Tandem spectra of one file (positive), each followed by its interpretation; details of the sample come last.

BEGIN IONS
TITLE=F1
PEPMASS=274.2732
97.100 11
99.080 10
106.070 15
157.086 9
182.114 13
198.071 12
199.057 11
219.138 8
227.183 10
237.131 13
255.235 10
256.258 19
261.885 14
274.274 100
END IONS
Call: Ion formula probably C16H36NO2+. RT 309 s.

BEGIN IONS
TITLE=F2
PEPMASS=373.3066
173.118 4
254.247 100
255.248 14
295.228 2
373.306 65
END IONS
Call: Tentatively CCCCCCCCCCCCCC(=O)NCCN(CCO)CC(=O)O or a related isomer (C20H40N2O4, [M+H]+). A better scan would help confirm this. Confidence 0.56. RT 308 s.
Possible structures for C20H40N2O4 [M+H]+ (probability): CCCCCCCCCCCCCC(=O)NCCN(CCO)CC(=O)O: 0.56; not listed: 0.44

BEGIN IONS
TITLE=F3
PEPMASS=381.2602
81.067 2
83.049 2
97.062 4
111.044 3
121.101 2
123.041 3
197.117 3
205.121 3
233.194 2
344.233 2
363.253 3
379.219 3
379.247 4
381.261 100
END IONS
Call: Ion formula probably C22H37O5+. A better scan would help confirm this. RT 308 s.

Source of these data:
Source: Homo sapiens
Acquired on: maXis
Preparation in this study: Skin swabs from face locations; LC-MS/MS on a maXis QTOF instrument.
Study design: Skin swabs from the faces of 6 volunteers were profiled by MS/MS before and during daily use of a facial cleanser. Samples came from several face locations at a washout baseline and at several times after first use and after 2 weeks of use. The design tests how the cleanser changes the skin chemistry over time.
Material: facial skin swab
Time: day 1, 8 hours after first use
Treatment: Colgate facial cleanser
Title: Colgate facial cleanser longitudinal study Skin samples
